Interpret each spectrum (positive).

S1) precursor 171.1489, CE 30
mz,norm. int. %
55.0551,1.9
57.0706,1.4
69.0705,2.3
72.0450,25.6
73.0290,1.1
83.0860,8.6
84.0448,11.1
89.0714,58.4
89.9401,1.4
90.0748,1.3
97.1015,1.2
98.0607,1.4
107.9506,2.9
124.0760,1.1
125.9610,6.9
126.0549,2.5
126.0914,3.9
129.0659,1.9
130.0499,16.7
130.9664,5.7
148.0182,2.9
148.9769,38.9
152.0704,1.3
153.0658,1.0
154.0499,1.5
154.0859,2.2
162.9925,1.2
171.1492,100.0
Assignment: Tentative composition C9H19N2O+. It comes off at 2.7 min.
Fragment ions: 171.1492 precursor | 126.0914 C7H12NO+ | 89.0714 C3H9N2O+ | 84.0448 C4H6NO+ | 83.0860 C6H11+ | 72.0450 C3H6NO+
Structure candidates for C9H18N2O [M+H]+, most likely first: 0.40 3-Cyclohexyl-1,1-dimethylurea, CN(C)C(=O)NC1CCCCC1 | 0.60 something else

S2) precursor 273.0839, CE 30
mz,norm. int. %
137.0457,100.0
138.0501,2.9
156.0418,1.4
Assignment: Tentatively Hypoxanthine, Oc1ncnc2nc[nH]c12 (C5H4N4O, [2M+H]+). This ion alone may not settle the call. It comes off at 2.7 min.
Fragment ions: 137.0457 C5H5N4O+

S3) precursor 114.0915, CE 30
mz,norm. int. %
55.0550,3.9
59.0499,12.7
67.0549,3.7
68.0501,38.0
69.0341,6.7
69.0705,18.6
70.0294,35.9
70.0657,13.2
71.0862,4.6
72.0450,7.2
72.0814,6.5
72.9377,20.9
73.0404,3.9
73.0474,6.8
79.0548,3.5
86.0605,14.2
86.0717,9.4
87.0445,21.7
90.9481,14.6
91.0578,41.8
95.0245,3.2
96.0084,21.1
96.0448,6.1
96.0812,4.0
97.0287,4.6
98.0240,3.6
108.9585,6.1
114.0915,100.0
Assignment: Likely formula C6H11NO ([M+H]+, ion C6H12NO+). The spectrum may be mixed. It comes off at 2.8 min.
Fragment ions: 114.0915 precursor | 96.0812 C6H10N+ | 86.0605 C4H8NO+ | 79.0548 C6H7+ | 72.0814 C4H10N+ | 72.0450 C3H6NO+ | 71.0862 C5H11+ | 70.0657 C4H8N+ | 70.0294 C3H4NO+ | 69.0705 C5H9+ | 69.0341 C4H5O+ | 68.0501 C4H6N+ | 67.0549 C5H7+ | 59.0499 C3H7O+ | 55.0550 C4H7+
Structure candidates for C6H11NO [M+H]+, most likely first: 0.36 Caprolactam, OC1=NCCCCC1 | 0.04 2-hydroxyhexanenitrile, CCCCC(O)C#N | 0.60 something else

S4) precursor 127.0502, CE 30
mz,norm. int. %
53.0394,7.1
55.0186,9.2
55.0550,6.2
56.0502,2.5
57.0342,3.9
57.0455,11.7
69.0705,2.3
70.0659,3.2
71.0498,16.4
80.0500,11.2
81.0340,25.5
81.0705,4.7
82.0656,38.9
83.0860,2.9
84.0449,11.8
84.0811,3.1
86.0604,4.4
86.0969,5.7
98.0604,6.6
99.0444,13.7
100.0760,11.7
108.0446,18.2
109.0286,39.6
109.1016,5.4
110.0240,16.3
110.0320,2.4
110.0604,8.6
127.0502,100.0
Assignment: Likely formula C5H6N2O2 ([M+H]+, ion C5H7N2O2+). The spectrum may be mixed. It comes off at 2.7 min.

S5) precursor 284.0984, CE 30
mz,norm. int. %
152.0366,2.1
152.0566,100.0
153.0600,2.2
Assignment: [M+H]+ of C10H13N5O5; a weak lead is Guanosine, Nc1nc2c(ncn2C2OC(CO)C(O)C2O)c(=O)[nH]1 or something close to it. It comes off at 2.7 min.
Fragment ions: 152.0566 C5H6N5O+
Structure candidates for C10H13N5O5 [M+H]+, most likely first: 0.16 Guanosine, Nc1nc2c(ncn2C2OC(CO)C(O)C2O)c(=O)[nH]1 | 0.84 something else

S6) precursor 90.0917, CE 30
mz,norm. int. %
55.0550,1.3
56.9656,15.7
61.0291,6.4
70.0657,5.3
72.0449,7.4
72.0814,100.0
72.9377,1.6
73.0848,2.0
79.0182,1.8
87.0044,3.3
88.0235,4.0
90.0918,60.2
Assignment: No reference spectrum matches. No formula scored well. Precursor loses H2O to 72.0814. Fragments with one fitting formula: 72.0814 C4H10N+. The spectrum may be mixed. It comes off at 2.7 min.

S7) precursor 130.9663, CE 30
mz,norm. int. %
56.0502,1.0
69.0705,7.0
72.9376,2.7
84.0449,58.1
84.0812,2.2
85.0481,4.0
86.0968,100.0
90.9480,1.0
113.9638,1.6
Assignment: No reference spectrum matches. No formula scored well. The spectrum may be mixed. It comes off at 2.7 min.

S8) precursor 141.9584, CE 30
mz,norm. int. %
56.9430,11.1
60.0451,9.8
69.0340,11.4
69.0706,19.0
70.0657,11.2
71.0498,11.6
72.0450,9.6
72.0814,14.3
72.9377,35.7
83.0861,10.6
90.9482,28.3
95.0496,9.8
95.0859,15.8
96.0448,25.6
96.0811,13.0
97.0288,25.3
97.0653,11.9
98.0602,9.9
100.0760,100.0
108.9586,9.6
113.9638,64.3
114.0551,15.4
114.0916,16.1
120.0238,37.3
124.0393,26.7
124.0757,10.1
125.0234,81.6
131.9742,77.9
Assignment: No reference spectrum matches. No formula scored well. Precursor loses CO to 113.9638. It comes off at 2.7 min.

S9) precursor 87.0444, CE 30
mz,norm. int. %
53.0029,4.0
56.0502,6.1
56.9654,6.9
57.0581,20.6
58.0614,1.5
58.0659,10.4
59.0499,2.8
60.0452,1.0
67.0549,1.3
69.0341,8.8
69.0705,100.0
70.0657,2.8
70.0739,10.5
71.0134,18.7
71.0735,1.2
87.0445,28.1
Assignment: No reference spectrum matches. No formula scored well. Fragments with one fitting formula: 71.0134 C3H3O2+, 69.0341 C4H5O+. The spectrum may be mixed. It comes off at 2.7 min.

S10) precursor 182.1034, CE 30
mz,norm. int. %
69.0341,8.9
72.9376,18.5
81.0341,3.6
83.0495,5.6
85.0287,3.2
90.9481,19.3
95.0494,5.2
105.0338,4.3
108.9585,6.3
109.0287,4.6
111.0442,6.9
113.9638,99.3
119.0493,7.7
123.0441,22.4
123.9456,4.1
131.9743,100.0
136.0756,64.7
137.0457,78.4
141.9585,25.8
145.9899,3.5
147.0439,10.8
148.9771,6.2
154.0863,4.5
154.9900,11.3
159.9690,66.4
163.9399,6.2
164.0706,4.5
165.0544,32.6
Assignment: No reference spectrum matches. No formula scored well. Precursor loses C2H7N to 137.0457. Fragments with one fitting formula: 137.0457 C5H5N4O+, 136.0756 C8H10NO+, 123.0441 C7H7O2+, 111.0442 C6H7O2+. Commonly read as 136.0756 (tyrosine immonium), though other structures fit. The spectrum may be mixed. It comes off at 2.7 min.

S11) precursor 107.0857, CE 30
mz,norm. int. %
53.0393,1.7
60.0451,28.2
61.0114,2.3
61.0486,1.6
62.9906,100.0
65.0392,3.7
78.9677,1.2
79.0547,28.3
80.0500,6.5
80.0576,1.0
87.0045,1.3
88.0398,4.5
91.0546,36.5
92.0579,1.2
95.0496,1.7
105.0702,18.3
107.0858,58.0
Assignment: The ion is C8H11+. The spectrum may be mixed. It comes off at 2.7 min.

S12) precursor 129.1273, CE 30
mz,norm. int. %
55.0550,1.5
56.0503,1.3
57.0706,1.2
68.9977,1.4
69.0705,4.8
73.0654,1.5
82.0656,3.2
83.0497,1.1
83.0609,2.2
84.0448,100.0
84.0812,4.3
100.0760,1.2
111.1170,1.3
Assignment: Tentative composition C8H17O+. This ion alone may not settle the call. Much of the strong signal is not assigned to this ion. The spectrum may be mixed. It comes off at 2.8 min.

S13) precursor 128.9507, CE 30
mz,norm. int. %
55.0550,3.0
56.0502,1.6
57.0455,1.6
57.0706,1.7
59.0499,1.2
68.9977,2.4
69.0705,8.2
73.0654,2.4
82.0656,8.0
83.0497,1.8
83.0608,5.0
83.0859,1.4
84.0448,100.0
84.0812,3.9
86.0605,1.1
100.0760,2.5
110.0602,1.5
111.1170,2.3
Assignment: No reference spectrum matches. No formula scored well. The spectrum may be mixed. It comes off at 2.7 min.

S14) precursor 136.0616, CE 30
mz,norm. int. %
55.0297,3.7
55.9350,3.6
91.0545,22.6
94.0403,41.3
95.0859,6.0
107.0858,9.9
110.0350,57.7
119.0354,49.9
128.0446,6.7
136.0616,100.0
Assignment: The ion is C5H6N5+. A better scan would help confirm this. The spectrum may be mixed. It comes off at 2.7 min.

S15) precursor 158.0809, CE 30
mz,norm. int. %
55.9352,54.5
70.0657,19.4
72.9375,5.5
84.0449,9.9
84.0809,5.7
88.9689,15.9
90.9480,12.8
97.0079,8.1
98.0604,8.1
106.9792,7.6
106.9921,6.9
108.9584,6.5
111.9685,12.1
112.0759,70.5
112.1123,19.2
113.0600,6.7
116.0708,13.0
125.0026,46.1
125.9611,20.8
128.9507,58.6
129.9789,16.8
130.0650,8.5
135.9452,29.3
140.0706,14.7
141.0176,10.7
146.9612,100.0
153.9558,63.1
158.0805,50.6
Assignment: The ion is C7H12NO3+. Much of the strong signal is not assigned to this ion. The spectrum may be mixed. It comes off at 2.7 min.

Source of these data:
Organism or sample type: Mus musculus
Instrument: Thermo Q Exactive Orbitrap
Strain: C57BL/6
Treatment: unilateral ischemia-reperfusion (UIR)
Method: positive mode
Time: day 21 after surgery
Material: kidney
Sample: surgery: UIR
Dataset: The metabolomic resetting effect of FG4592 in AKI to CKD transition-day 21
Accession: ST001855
